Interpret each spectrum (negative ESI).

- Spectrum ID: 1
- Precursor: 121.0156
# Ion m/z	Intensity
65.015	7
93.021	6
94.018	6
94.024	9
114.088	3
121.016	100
Best ion formula, uncertain: C4HN4O-. RT = 6.0 min Energy setting: 40.

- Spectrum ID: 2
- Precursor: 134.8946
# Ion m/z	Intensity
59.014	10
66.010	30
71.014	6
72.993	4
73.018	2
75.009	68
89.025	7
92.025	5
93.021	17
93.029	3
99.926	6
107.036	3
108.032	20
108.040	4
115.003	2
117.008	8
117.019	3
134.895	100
Unknown. The spectrum may be mixed. RT = 6.0 min Energy setting: 40.

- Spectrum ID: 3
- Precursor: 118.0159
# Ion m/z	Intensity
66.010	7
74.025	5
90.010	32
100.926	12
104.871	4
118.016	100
Mass differences fit CO2 to 74.025. By mass alone: 74.025 C2H4NO2-. Commonly read as 74.025 (glycinate), though other structures fit. RT = 6.0 min Energy setting: 40.

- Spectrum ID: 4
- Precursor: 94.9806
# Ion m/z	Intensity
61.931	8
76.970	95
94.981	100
CH3O3S-; most likely CH4O3S as [M-H]-. No structure assigned. A better scan would help confirm this. Estimated probability 0.87. RT = 6.0 min Energy setting: 40.
Candidates for CH4O3S [M-H]-, with the chance of each: Methanesulfonic acid, CS(=O)(=O)O: 27% | C=S(=O)(O)O: 6% | other: 67%
Peak assignments: 76.970: CHO2S- | 94.981: CH3O3S- precursor

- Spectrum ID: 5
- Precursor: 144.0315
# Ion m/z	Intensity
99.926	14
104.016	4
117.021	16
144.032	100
The ion is C6H2N5-. RT = 6.0 min Energy setting: 40.

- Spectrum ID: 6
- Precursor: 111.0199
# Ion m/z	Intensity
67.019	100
C4H3N2O2-; most likely C4H4N2O2 as [M-H]-. No structure assigned. The spectrum may be mixed. RT = 6.0 min Energy setting: 30.

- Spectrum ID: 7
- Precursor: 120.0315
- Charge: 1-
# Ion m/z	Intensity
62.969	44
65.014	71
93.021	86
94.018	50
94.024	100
C4H2N5-; most likely C4H3N5 as [M-H]-. No structure assigned. Some main peaks are unassigned, so the spectrum may be mixed. RT = 6.0 min Energy setting: 40.

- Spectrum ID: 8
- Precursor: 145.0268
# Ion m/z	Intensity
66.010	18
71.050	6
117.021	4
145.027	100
C5HN6-; most likely C5H2N6 as [M-H]-. No structure assigned. RT = 6.0 min Energy setting: 40.

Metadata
Mass spectrometer: Thermo Orbitrap Exploris 120
Run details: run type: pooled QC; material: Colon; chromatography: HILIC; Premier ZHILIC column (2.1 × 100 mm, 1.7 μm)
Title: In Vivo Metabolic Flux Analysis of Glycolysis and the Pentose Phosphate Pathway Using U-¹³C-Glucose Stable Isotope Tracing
